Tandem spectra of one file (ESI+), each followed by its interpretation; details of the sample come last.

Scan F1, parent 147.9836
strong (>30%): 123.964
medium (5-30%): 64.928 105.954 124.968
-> Reads as inorganic or metal-containing ion. Observed at 424 s.

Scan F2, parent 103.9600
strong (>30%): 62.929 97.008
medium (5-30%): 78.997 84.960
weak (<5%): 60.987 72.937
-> Reads as inorganic or metal-containing ion. Observed at 734 s.

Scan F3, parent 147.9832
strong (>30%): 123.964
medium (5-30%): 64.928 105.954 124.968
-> Reads as inorganic or metal-containing ion. Observed at 707 s.

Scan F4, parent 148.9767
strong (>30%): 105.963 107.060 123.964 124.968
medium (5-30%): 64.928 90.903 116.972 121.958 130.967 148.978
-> Reads as inorganic or metal-containing ion. Observed at 720 s.

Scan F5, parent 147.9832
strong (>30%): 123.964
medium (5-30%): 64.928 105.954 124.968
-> Reads as inorganic or metal-containing ion. Observed at 515 s.

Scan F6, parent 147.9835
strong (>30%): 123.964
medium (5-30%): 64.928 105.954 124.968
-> Reads as inorganic or metal-containing ion. Observed at 454 s.

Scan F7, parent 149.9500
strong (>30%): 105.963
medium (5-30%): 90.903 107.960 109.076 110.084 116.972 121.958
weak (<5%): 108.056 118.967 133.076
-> Reads as inorganic or metal-containing ion. Observed at 714 s.

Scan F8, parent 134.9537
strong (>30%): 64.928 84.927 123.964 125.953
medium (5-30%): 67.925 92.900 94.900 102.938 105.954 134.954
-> Reads as inorganic or metal-containing ion. Observed at 714 s.

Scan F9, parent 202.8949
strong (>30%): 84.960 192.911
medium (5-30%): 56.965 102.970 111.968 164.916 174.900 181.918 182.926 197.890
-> Reads as inorganic or metal-containing ion. Observed at 727 s.

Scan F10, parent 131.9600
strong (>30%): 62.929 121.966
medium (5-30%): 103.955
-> Reads as inorganic or metal-containing ion. Observed at 707 s.

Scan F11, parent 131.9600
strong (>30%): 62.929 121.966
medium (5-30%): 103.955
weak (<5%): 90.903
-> Reads as inorganic or metal-containing ion. Observed at 522 s.

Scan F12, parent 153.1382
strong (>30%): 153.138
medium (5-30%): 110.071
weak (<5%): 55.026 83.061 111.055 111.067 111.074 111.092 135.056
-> Tentative composition C9H17N2+. This ion alone may not settle the call. Observed at 704 s.

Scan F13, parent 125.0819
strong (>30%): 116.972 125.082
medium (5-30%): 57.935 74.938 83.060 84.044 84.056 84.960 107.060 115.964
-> Tentative composition C5H9N4+. Observed at 469 s.

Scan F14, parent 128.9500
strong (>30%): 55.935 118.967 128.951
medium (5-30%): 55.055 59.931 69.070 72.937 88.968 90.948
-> Reads as inorganic or metal-containing ion. Observed at 371 s.

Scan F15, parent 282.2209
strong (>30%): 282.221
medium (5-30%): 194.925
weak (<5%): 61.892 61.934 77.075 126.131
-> Tentative composition C20H28N+. Observed at 490 s.

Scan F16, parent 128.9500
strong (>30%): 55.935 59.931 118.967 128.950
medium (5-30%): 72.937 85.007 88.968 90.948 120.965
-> Reads as inorganic or metal-containing ion. Observed at 479 s.

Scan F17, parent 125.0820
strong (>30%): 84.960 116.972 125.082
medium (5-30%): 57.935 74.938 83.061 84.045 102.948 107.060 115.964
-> Tentative composition C5H9N4+. Observed at 438 s.

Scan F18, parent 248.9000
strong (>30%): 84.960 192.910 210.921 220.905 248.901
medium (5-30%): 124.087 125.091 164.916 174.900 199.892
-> Reads as inorganic or metal-containing ion. Observed at 720 s.

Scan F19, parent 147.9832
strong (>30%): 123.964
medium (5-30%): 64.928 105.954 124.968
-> Reads as inorganic or metal-containing ion. Observed at 546 s.

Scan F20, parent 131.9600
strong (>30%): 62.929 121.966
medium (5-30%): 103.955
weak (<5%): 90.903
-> Reads as inorganic or metal-containing ion. Observed at 487 s.

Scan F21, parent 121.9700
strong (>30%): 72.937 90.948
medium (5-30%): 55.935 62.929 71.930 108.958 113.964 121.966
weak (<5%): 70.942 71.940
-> Reads as inorganic or metal-containing ion. Observed at 718 s.

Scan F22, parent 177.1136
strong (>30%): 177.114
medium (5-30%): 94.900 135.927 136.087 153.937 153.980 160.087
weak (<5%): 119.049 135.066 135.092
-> Tentative composition C9H13N4+. A better scan would help confirm this. Observed at 710 s.

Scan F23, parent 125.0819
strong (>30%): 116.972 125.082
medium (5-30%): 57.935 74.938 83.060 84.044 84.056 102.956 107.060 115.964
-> Tentative composition C5H9N4+. Observed at 500 s.

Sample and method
Organism or sample type: Homo sapiens
MS platform: Q Exactive
This injection: time: visit 2; treatment: sleep restriction/sleep loss; material: stool; extract: ethanol-water (9:1); method: C18 reverse phase, positive mode, Q Exactive
Title: ONR Primary - Stool
